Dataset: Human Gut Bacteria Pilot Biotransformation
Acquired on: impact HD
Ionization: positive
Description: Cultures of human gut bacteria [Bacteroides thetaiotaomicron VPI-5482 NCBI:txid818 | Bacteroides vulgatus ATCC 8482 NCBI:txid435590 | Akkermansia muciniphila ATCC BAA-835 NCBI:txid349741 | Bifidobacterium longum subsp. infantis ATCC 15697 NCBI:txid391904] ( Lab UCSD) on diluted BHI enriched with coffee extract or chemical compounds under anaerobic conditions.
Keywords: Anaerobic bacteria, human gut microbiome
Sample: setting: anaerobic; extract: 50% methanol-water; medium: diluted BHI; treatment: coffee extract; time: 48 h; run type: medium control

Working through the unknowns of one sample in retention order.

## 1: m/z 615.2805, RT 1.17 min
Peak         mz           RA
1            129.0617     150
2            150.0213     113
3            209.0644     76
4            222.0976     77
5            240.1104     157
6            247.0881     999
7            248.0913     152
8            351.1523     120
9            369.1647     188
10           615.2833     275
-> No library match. Tentative formulas, best first: C32H38F3N4O5+ (94% of fragment height).

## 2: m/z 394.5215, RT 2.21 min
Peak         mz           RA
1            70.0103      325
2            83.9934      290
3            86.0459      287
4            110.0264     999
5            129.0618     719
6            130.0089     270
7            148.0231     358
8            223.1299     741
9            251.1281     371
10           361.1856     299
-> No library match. No formula scored well.

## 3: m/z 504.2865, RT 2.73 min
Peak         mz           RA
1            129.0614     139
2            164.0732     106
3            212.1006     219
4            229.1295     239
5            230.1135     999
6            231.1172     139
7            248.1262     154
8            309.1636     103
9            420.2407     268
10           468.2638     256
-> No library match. No formula scored well. Neutral losses: 2 H2O to 468.2638.

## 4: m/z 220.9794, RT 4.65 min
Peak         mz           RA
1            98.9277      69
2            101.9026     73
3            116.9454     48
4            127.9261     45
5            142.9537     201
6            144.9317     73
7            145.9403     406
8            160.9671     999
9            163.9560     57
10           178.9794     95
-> Reads as inorganic or metal-containing ion.

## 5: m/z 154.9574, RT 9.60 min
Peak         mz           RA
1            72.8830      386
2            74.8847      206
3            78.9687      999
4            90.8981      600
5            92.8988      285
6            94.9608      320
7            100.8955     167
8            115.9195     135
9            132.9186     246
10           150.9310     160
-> Reads as inorganic or metal-containing ion.

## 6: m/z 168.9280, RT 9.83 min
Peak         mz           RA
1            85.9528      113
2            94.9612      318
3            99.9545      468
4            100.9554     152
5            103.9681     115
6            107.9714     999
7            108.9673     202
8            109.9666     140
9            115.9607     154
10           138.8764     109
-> Reads as inorganic or metal-containing ion.
